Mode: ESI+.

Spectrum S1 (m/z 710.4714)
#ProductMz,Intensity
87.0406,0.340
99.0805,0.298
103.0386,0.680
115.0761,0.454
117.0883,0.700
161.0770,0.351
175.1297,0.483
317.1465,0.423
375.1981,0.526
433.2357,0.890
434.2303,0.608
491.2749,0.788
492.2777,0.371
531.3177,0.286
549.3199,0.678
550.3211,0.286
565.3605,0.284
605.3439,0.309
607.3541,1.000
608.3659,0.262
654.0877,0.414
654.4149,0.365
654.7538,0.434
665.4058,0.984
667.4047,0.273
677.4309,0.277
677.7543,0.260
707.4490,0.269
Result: Fragments with one fitting formula: 115.0761 C6H11O2+, 103.0386 C4H7O3+. No confident formula. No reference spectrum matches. Observed at 514 s.

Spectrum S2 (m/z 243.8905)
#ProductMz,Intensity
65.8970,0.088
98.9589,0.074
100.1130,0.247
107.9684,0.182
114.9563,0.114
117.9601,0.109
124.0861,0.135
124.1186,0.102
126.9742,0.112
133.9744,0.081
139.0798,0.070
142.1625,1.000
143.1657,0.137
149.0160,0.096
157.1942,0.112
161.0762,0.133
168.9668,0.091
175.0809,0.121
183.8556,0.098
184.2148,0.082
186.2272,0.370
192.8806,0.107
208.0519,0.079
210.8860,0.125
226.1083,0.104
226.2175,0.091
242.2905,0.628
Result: No confident formula. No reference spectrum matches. Observed at 787 s.

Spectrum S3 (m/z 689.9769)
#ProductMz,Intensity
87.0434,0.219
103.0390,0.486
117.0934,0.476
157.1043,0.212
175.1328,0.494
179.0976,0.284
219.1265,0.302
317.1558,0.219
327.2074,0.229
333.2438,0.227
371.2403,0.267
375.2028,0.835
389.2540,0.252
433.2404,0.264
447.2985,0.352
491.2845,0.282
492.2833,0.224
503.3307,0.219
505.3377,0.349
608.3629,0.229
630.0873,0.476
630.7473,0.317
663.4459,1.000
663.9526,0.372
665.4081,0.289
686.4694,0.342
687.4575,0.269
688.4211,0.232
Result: Fragments with one fitting formula: 103.0390 C4H7O3+, 87.0434 C4H7O2+. No confident formula. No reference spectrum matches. Observed at 502 s.

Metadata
Source: Mus musculus
Mass spectrometer: maXis
Treatment stage: Post-treatment
Treatment: 6SL in drinking water
Method: C18 reverse phase, positive ESI LC-MS/MS
Material: feces
Time: day after treatment: d18
